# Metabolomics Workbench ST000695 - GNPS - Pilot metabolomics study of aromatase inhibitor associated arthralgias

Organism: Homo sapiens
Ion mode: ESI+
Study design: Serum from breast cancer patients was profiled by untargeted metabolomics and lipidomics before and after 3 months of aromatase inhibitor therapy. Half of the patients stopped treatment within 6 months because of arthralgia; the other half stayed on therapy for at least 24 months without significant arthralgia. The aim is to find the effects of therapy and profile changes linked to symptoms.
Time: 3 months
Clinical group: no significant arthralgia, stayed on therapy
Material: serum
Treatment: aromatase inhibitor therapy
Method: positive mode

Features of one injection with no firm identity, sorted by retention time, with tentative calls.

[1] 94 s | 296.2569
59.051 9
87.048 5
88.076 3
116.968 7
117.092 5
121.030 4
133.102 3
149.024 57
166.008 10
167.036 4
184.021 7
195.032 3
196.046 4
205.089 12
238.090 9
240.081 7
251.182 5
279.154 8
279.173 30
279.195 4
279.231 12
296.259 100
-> Neutral losses: NH3 to 279.231. Low-mass fragments fit 117.092 C6H13O2+, 88.076 C4H10NO+. Formula: undetermined. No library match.

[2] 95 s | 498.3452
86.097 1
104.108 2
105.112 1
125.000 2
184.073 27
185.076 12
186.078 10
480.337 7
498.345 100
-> Ion formula C24H51NO7P+; adduct and structure open. The selected precursor is its M+2 isotope peak.

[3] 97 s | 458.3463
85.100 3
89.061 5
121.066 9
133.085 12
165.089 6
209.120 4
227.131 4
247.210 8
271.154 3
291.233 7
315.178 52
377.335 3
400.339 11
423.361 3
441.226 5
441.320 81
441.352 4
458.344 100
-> Neutral losses: NH3 to 441.320. Formula: undetermined. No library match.

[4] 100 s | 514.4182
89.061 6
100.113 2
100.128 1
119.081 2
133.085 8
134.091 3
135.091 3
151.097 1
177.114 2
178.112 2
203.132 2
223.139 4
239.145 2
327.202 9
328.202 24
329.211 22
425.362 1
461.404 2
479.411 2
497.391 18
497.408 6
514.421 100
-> Low-mass fragments fit 119.081 C4H11N2O2+, 100.113 C6H14N+, 89.061 C4H9O2+. Possible markers: 89.061 (polyethylene glycol unit). Formula: undetermined. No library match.

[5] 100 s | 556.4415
89.061 6 (C4H9O2+)
133.086 11 (C6H13O3+)
177.112 6 (C8H17O4+)
221.139 2 (C10H21O5+)
327.203 2 (C14H31O8+)
371.228 46 (C16H35O9+)
497.345 2
498.346 12
503.406 2
521.420 6
539.418 8 (C28H59O9+ loss of NH3)
556.442 100 (precursor)
-> [M+NH4]+ of C28H58O9; a weak lead is Octaethylene glycol monododecyl ether, CCCCCCCCCCCCOCCOCCOCCOCCOCCOCCOCCOCCO or something close to it. Likely class: Organooxygen compounds. Confidence 0.60.
Ranked candidates for C28H58O9 [M+NH4]+: Octaethylene glycol monododecyl ether, CCCCCCCCCCCCOCCOCCOCCOCCOCCOCCOCCOCCO, p=0.60 | CCCCCCCCCCC(C)OCCOCCOCCOCCOCCOCCOCCOCCO (in silico), p=0.03 | none of these, p=0.37

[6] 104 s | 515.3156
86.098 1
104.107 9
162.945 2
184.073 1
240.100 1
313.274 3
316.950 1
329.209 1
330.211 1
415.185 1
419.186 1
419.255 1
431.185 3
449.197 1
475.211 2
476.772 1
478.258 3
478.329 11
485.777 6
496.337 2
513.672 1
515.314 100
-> Low-mass fragments fit 104.107 C5H14NO+, 86.098 C5H12N+. Possible markers: 104.107 (choline). Formula: undetermined. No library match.

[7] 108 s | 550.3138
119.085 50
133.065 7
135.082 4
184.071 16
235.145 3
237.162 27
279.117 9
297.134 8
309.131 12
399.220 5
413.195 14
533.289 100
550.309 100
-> Neutral losses: NH3 to 533.289. Candidate ion formulas, none certain: C25H48N3O8S+ (96% of fragment height). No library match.

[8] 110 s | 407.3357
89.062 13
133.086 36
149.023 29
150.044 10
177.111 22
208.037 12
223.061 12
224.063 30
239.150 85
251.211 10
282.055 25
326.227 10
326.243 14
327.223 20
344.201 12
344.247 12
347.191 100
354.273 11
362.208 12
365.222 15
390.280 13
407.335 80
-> Ion formula probably C22H47O6+.

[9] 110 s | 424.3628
89.061 15
133.086 22
177.111 6
239.149 100 (C10H23O6+)
407.337 49 (C22H47O6+ loss of NH3)
424.363 67 (precursor)
-> Likely Laureth-5, CCCCCCCCCCCCOCCOCCOCCOCCOCCO or a close isomer (C22H46O6, [M+NH4]+). Confidence 0.78.
Ranked candidates for C22H46O6 [M+NH4]+: Laureth-5, CCCCCCCCCCCCOCCOCCOCCOCCOCCO, p=0.78 | CCCCCCCCCCC(C)OCCOCCOCCOCCOCCO, p=0.04 | none of these, p=0.18

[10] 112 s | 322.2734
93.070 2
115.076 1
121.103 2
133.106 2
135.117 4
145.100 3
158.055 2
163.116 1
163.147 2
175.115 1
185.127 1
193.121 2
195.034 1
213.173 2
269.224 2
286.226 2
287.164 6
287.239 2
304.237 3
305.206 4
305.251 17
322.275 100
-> Ion formula probably C20H36NO2+. A better scan would help confirm this.

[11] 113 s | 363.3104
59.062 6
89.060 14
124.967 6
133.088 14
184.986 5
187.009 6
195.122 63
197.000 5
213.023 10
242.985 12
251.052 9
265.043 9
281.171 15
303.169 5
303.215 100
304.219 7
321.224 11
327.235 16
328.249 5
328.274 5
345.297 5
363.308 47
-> Ion formula C20H43O5+; adduct and structure open. A better scan would help confirm this.

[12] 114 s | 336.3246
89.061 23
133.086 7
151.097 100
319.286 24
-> Ion formula probably C22H42NO+. A better scan would help confirm this. Some main peaks are unassigned, so the spectrum may be mixed.

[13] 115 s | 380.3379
89.060 17
133.086 18
151.096 4
177.110 5
195.122 100 (C8H19O5+)
320.197 23
338.209 3
363.310 68 (C20H43O5+ loss of NH3)
380.337 31 (precursor)
-> Likely 3,6,9,12-Tetraoxatetracosan-1-ol, CCCCCCCCCCCCOCCOCCOCCOCCO or a close isomer (C20H42O5, [M+NH4]+). Likely class: Organooxygen compounds. Confidence 0.78.
Ranked candidates for C20H42O5 [M+NH4]+: 3,6,9,12-Tetraoxatetracosan-1-ol, CCCCCCCCCCCCOCCOCCOCCOCCO, p=0.78 | 2-[2-[2-[2-(3-methylundecoxy)ethoxy]ethoxy]ethoxy]ethanol, CCCCCCCCC(C)CCOCCOCCOCCOCCO, p=0.04 | none of these, p=0.18

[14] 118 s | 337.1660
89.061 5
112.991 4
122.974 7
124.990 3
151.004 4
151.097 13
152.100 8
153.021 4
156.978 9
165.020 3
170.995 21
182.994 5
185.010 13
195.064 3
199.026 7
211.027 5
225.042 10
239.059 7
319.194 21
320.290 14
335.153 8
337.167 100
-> Reads as iron adduct ion (FeC17H31NO2+). Confidence 0.60.

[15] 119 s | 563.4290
119.085 1 (C9H11+)
195.035 1
283.189 3
339.250 18 (C18H36NaO4+)
503.249 2
504.247 1
518.264 4
546.433 1
563.426 100 (precursor)
-> Ion formula probably C32H60NaO6+. Another ion of the same compound would help confirm this. Confidence 0.85.

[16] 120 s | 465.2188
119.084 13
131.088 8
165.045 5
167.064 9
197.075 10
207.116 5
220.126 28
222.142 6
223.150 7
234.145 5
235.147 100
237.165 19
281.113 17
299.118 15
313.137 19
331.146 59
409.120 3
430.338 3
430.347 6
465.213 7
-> Candidate ion formulas, none certain: C27H33N2O3S+ (83% of fragment height). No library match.

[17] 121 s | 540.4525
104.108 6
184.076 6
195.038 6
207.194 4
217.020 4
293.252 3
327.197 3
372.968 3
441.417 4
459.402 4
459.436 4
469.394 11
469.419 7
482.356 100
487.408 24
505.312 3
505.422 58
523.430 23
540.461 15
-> Neutral losses: NH3 to 523.430. Low-mass fragments fit 104.108 C5H14NO+. Formula: undetermined. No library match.

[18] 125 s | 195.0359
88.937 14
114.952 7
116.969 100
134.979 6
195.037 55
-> Reads as inorganic or metal-containing ion. Confidence 0.80.

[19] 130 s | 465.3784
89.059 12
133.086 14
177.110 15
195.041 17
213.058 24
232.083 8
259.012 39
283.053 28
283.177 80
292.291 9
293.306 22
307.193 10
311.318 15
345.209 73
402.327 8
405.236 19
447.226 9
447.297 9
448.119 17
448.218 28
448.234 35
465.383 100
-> Low-mass fragments fit 89.059 C4H9O2+. Possible markers: 89.059 (polyethylene glycol unit). Formula: undetermined. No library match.

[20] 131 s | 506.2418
147.020 9 (C5H8O3P+)
279.113 4
321.029 39 (C11H15O7P2+)
335.177 7
377.091 100 (C15H23O7P2+)
433.154 79 (C19H31O7P2+ loss of C4H11N)
489.216 75 (C23H39O7P2+ loss of NH3)
506.243 17 (precursor)
-> C23H42NO7P2+; most likely C23H38O7P2 as [M+NH4]+. No structure assigned. Confidence 0.81.
Ranked candidates for C23H38O7P2 [M+NH4]+: CC(C)(C)c1cc(C(C)(C)C)c(OP2OCC3(CO2)COP(=O)(O)OC3)c(C(C)(C)C)c1 (in silico), p=0.18 | none of these, p=0.82

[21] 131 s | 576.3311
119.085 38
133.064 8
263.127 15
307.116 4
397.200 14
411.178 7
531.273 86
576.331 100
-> Candidate ion formulas, none certain: C35H46NO6+ (97% of fragment height). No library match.

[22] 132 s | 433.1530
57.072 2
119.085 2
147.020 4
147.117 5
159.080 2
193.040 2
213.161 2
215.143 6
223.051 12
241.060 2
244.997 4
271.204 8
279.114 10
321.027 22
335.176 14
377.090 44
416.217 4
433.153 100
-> Low-mass fragments fit 147.117 C11H15+. Candidate ion formulas, none certain: C20H25N4O5S+ (93% of fragment height). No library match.
